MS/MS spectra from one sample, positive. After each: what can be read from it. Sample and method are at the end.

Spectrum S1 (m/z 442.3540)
85.1020 6 C6H13+
89.0603 31
93.0705 6 C7H9+
121.0650 30 C8H9O+
133.0863 19
145.8575 5
155.0817 8
165.0910 31 C10H13O2+
209.1173 9 C12H17O3+
271.1538 100 C14H23O5+
349.1217 5
397.2942 20 C23H41O5+
401.2569 11
442.3538 50 C25H48NO5+ (precursor)
ID: Ion C25H48NO5+, likely [M+NH4]+ of C25H44O5; structure open. Confidence 0.86. Retention time: 6.8 min.

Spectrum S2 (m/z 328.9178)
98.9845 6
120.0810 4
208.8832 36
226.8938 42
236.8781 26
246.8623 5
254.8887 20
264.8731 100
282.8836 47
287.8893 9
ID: Likely inorganic or metal-containing ion. Confidence 0.80. Retention time: 8.9 min.

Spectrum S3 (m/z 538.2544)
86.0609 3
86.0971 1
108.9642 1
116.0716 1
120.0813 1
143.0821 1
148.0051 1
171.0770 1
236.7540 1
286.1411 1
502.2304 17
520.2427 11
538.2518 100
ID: Precursor loses H2O to 520.2427. Fragments with one fitting formula: 120.0813 C8H10N+, 116.0716 C5H10NO2+, 86.0971 C5H12N+, 86.0609 C4H8NO+. Candidate ion formulas, none certain: C30H34F2N3O4+ 0.19; C27H35F3N3O5+ 0.17. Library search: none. Retention time: 8.9 min.

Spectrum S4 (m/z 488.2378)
86.0607 65 C4H8NO+
86.0969 9 C5H12N+
143.0816 22 C6H11N2O2+
143.1182 10 C7H15N2O+
171.0767 33 C7H11N2O3+
189.0870 5 C7H13N2O4+
205.0823 15 C7H13N2O5+
318.1299 100 C12H20N3O7+
419.1768 5 C16H27N4O9+
ID: [M+H]+ of C20H33N5O9; a weak lead is CC(C)CC(NC(=O)CN)C(=O)N1CC(O)CC1C(=O)NCC(=O)NC(CCC(=O)O)C(=O)O or something close to it. Likely class: Carboxylic acids and derivatives. Confidence 0.52. Retention time: 8.8 min.
Ranked candidates for C20H33N5O9 [M+H]+: CC(C)CC(NC(=O)CN)C(=O)N1CC(O)CC1C(=O)NCC(=O)NC(CCC(=O)O)C(=O)O: 0.41 | CCC(C)C(NC(=O)CN)C(=O)N1CC(O)CC1C(=O)NCC(=O)NC(CCC(=O)O)C(=O)O (in silico): 0.04 | not listed: 0.55

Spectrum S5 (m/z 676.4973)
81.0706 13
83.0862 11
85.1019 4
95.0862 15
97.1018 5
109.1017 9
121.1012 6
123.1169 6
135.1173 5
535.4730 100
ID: Fragments with one fitting formula: 135.1173 C10H15+, 123.1169 C9H15+, 121.1012 C9H13+, 109.1017 C8H13+, 97.1018 C7H13+, 95.0862 C7H11+, 83.0862 C6H11+, 81.0706 C6H9+. Candidate ion formulas, none certain: C43H66NO5+ 0.09. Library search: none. Retention time: 7.6 min.

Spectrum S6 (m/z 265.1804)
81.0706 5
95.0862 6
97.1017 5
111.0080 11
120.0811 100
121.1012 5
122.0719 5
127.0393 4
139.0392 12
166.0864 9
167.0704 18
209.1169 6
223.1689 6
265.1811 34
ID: Fragments with one fitting formula: 139.0392 C7H7O3+, 111.0080 C5H3O3+, 97.1017 C7H13+, 95.0862 C7H11+. No confident formula. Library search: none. Retention time: 6.6 min.

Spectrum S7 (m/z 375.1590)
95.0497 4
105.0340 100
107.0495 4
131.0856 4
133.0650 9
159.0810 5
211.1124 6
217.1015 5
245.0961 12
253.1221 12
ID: Candidate ion formulas, none certain: C24H23O4+ 0.82. Assuming C24H23O4+: main product ions: 253.1221 C17H17O2+, 245.0961 C18H13O+, 217.1015 C17H13+, 211.1124 C15H15O+, 159.0810 C11H11O+, 133.0650 C9H9O+, 131.0856 C10H11+, 107.0495 C7H7O+, 105.0340 C7H5O+, 95.0497 C6H7O+. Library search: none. Retention time: 6.5 min.

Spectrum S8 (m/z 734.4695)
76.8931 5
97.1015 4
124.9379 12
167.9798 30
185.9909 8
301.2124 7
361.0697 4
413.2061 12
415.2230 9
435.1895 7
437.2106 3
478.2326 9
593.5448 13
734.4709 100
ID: Fragments with one fitting formula: 97.1015 C7H13+. No confident formula. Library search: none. Retention time: 8.6 min.

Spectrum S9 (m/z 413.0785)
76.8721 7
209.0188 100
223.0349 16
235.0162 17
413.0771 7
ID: Candidate ion formulas, none certain: C18H16F3N2O4S+ 0.12. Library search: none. Retention time: 7.2 min.

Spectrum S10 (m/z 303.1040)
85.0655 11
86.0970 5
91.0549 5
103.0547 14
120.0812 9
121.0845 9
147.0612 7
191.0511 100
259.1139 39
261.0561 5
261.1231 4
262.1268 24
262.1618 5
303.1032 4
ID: Precursor loses CO2 to 259.1139. Fragments with one fitting formula: 103.0547 C8H7+, 91.0549 C7H7+, 86.0970 C5H12N+, 85.0655 C5H9O+. No confident formula. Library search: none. Retention time: 6.8 min.

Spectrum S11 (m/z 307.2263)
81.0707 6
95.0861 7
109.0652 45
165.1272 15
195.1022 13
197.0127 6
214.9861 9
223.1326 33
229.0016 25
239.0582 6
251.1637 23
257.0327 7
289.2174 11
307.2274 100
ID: Precursor loses C4H8 to 251.1637. Fragments with one fitting formula: 109.0652 C7H9O+, 95.0861 C7H11+, 81.0707 C6H9+. No confident formula. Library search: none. Retention time: 6.8 min.

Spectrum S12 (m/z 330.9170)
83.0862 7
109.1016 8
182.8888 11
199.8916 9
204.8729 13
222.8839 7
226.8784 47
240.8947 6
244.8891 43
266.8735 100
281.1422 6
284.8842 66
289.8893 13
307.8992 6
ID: Likely inorganic or metal-containing ion. Confidence 0.80. Retention time: 8.9 min.

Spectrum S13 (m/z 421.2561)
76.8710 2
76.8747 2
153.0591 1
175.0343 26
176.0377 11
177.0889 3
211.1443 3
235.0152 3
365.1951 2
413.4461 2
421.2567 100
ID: Ion formula C22H38NaO6+; adduct and structure open. This ion alone may not settle the call. Retention time: 7.1 min.

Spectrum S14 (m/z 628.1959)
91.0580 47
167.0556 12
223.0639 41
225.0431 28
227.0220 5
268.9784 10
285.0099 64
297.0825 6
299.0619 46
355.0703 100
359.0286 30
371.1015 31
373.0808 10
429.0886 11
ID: Likely siloxane background ion. Confidence 0.95. Retention time: 7.4 min.

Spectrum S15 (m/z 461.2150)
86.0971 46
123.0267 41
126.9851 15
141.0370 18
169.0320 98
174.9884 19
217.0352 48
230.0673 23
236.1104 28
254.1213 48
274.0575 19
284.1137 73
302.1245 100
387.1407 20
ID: Fragments with one fitting formula: 86.0971 C5H12N+. Possible markers: 86.0971 (leucine or isoleucine immonium). Candidate ion formulas, none certain: C21H37N2O5S2+ 0.22. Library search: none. Retention time: 6.5 min.

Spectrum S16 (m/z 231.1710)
86.0971 100 C5H12N+
132.1021 10 C6H14NO2+
185.1651 6 C10H21N2O+
231.1711 13 C11H23N2O3+ (precursor)
ID: [M+H]+ of C11H22N2O3; a weak lead is H-Ile-Val-OH, CCC(C)C(N)C(=O)NC(C(=O)O)C(C)C or something close to it. Likely class: Carboxylic acids and derivatives. Confidence 0.55. Retention time: 8.8 min.
Ranked candidates for C11H22N2O3 [M+H]+: H-Ile-Val-OH, CCC(C)C(N)C(=O)NC(C(=O)O)C(C)C: 0.25 | Leucylvaline, CC(C)CC(N)C(=O)NC(C(=O)O)C(C)C: 0.06 | not listed: 0.69

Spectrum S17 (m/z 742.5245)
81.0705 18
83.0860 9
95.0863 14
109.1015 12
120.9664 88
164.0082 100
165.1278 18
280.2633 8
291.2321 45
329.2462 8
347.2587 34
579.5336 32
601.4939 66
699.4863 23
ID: Fragments with one fitting formula: 165.1278 C11H17O+, 109.1015 C8H13+, 95.0863 C7H11+, 83.0860 C6H11+, 81.0705 C6H9+. No confident formula. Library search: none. Retention time: 8.7 min.

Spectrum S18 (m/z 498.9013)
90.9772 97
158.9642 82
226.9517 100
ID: Likely salt cluster ion: C7H3O10F6Na6+. Confidence 0.96. Retention time: 8.7 min.

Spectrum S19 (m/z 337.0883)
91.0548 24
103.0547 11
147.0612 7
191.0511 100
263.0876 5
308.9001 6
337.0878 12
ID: Fragments with one fitting formula: 103.0547 C8H7+, 91.0548 C7H7+. Possible markers: 91.0548 (benzyl or tropylium). No confident formula. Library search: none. Retention time: 8.8 min.

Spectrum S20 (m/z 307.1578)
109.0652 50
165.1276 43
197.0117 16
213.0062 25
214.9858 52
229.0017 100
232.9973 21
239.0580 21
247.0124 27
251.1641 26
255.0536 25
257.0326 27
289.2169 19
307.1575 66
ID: Fragments with one fitting formula: 165.1276 C11H17O+, 109.0652 C7H9O+. No confident formula. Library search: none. Retention time: 6.8 min.

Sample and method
Source: Alteromonas
Mass spectrometer: Q Exactive
Sample metadata: medium: iron-free medium; extract: PPL SPE, acidified to pH 2; genotype: wild type
Project: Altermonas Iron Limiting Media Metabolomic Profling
